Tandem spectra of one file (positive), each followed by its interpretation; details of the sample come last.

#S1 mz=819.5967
819.6006;6 C47H84N2O7P+ (precursor)
817.5857;6
816.5712;9
808.5798;5
759.5294;8
758.5145;5
757.5107;13
634.4858;4
633.4852;4
186.0783;6
185.0781;11
184.0740;100
146.9821;6
86.0984;5 C5H12N+
Result: Ion formula probably C47H84N2O7P+. Eluted at 9.4 min.

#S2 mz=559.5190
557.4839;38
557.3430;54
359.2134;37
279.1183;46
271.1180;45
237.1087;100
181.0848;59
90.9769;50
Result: Ion formula probably C34H68N2NaO2+. Another ion of the same compound would help confirm this. Eluted at 11.4 min.

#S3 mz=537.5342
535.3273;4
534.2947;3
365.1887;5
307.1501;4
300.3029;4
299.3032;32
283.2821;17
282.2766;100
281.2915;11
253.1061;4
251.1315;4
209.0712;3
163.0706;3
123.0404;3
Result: Ion formula C34H69N2O2+; adduct and structure open. Eluted at 11.4 min.

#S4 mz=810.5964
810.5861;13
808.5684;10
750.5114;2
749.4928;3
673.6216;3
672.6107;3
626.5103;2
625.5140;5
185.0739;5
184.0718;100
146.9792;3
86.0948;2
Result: Ion formula probably C46H85NO8P+. A better scan would help confirm this. Eluted at 11.9 min.

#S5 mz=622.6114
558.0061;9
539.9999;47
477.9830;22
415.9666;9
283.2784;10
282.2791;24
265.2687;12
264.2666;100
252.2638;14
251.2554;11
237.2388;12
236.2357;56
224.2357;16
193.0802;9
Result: Ion formula probably C40H80NO3+. Eluted at 11.7 min.

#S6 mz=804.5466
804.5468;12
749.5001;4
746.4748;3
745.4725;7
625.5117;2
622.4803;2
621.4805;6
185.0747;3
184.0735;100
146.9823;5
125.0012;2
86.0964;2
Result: Likely the lipid PC 38:7 (C46H78NO8P, [M+H]+). A better scan would help confirm this. Eluted at 10.6 min.

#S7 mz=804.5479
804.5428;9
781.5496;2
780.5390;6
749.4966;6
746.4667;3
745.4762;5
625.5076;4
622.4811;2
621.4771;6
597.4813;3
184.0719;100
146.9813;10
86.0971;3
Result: Ion formula probably C46H79NO8P+. A better scan would help confirm this. Eluted at 12.1 min.

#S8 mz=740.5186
740.5217;5 C41H75NO8P+ (precursor)
681.4609;4
603.5326;6
601.5049;6
600.5045;12 C38H66NO4+
599.4973;35
577.5166;3
337.2708;3
306.2764;7
185.0762;5
184.0734;100
164.0084;11
161.1327;3
95.0859;3
Result: Ion formula C41H75NO8P+; adduct and structure open. Class: Glycerophospholipids. A better scan would help confirm this. Eluted at 10.2 min.

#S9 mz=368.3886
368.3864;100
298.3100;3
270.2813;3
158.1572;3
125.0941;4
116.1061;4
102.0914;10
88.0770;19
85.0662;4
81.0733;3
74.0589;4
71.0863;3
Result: Candidate ion formulas, none certain: C24H50NO+, score 0.63. The first would be C24H49NO as [M+H]+. Under C24H50NO+: fragment formulas: 270.2813 C17H36NO+, 102.0914 C5H12NO+, 88.0770 C4H10NO+, 85.0662 C5H9O+, 71.0863 C5H11+. Eluted at 10.4 min.

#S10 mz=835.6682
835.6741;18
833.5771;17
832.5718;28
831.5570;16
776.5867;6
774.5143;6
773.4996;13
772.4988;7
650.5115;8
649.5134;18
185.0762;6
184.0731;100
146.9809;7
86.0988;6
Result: Ion formula probably C49H92N2O6P+. Eluted at 10.5 min.

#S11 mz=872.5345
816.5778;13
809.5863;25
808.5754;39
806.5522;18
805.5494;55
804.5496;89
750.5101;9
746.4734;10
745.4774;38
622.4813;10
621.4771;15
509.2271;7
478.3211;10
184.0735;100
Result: Ion formula probably C47H80NNaO10P+. Another ion of the same compound would help confirm this. Eluted at 9.5 min.

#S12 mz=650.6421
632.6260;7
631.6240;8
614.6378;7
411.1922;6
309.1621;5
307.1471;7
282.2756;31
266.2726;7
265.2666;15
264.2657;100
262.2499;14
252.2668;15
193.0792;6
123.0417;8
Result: Ion formula C42H84NO3+; adduct and structure open. A better scan would help confirm this. Some main peaks are unassigned, so the spectrum may be mixed. Eluted at 11.8 min.

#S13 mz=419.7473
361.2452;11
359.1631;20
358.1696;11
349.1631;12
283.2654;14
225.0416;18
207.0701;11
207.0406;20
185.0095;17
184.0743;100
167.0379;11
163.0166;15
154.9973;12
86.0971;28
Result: Fragments with one fitting formula: 86.0971 C5H12N+. Eluted at 9.6 min.

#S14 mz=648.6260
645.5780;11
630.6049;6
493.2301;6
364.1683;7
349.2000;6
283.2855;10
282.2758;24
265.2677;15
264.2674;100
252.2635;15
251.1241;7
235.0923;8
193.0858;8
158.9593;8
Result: Ion formula C42H82NO3+; adduct and structure open. A better scan would help confirm this. Eluted at 11.6 min.

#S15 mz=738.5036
599.4929;4
598.4916;10
597.4854;24
429.0862;6
415.0386;5
359.0298;6
341.0184;7
313.2726;4
299.0602;7
281.0519;10
186.0796;6
185.0772;15
184.0744;100
147.0662;6 C6H11O4+
Result: Ion formula probably C41H73NO8P+. Class: Glycerophospholipids. Eluted at 10.0 min.

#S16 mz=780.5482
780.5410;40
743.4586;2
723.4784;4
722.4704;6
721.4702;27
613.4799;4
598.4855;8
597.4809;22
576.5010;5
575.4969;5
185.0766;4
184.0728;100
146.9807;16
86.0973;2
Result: Ion formula probably C44H79NO8P+. A better scan would help confirm this. Eluted at 10.9 min.

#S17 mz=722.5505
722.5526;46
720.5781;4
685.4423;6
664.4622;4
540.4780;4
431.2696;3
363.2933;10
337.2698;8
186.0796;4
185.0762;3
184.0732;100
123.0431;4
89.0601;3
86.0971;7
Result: Ion formula probably C40H78NNaO6P+. Another ion of the same compound would help confirm this. Eluted at 9.9 min.

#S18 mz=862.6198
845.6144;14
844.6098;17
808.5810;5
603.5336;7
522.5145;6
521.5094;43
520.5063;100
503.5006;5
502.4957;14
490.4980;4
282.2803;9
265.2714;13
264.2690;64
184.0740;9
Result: Ion formula C46H88NO13+; adduct and structure open. A better scan would help confirm this. Eluted at 9.5 min.

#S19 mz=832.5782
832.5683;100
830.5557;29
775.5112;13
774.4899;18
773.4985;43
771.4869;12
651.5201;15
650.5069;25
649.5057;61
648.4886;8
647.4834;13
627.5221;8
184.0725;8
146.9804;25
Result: Unknown. Eluted at 11.7 min.

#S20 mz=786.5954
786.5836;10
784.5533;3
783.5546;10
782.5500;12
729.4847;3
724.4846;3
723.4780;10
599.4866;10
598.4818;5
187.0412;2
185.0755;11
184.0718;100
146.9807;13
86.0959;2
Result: Ion formula C44H85NO8P+; adduct and structure open. Eluted at 12.0 min.

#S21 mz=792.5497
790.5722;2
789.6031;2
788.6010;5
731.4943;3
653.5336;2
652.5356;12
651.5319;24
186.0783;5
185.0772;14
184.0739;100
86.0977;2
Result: Ion formula probably C45H79NO8P+. Class: Glycerophospholipids. A better scan would help confirm this. Eluted at 9.3 min.

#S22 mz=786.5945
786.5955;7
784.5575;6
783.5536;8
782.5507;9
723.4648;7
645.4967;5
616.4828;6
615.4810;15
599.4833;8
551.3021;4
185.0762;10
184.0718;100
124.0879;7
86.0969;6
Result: Ion formula probably C44H85NO8P+. Eluted at 11.4 min.

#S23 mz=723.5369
723.5370;34
720.5851;6
679.4695;9
666.4786;9
665.4659;25 C35H67N2NaO6P+
664.4648;44
585.5174;14
542.4837;7
541.4774;20
540.4755;43
361.2719;8
337.2736;23
184.0749;100
146.9828;9
Result: Ion formula probably C39H77N2NaO6P+. A better scan would help confirm this. Eluted at 9.3 min.

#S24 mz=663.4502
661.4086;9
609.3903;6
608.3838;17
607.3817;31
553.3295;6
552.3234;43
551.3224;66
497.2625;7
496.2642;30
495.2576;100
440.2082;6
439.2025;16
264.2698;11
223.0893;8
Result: Ion formula probably C42H64O4P+. Some main peaks are unassigned, so the spectrum may be mixed. Eluted at 11.2 min.

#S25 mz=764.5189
762.5065;5
627.5266;7
625.5048;13
624.5024;30
623.4963;74
341.2990;4
239.2363;8
185.0741;10
184.0737;100
121.1012;6 C9H13+
119.0870;6 C9H11+
86.0979;5 C5H12N+
81.0718;4 C6H9+
71.0855;5 C5H11+
Result: Ion formula probably C43H75NO8P+. Class: Glycerophospholipids. Eluted at 10.7 min.

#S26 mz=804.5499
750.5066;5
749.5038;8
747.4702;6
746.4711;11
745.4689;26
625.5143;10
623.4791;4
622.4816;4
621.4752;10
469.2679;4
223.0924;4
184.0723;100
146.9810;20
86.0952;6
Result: Ion formula C46H79NO8P+; adduct and structure open. A better scan would help confirm this. Eluted at 11.1 min.

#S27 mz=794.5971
794.5959;9
653.5384;4
652.5363;13 C35H75NO7P+
651.5311;24
185.0769;6
184.0740;100
Result: A weak lead: PC O-38:5, C46H84NO7P, [M+H]+. A better scan would help confirm this. Eluted at 9.5 min.

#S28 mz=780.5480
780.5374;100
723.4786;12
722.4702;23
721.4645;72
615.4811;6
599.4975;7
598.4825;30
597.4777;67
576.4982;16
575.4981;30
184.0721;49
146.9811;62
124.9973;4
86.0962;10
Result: Ion formula probably C42H80NNaO8P+. The call may need more than this one scan. Eluted at 11.4 min.

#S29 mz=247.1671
165.1143;5 C8H13N4+
148.0874;26 C8H10N3+
125.0915;6
124.0873;100 C6H10N3+
107.0601;10 C6H7N2+
83.0611;7 C4H7N2+
Result: Ion formula probably C12H19N6+. Eluted at 10.9 min.

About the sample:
Species: Homo sapiens
Instrument: maXis
Run details: material: blood serum; clinical group: inflammatory bowel disease
Dataset: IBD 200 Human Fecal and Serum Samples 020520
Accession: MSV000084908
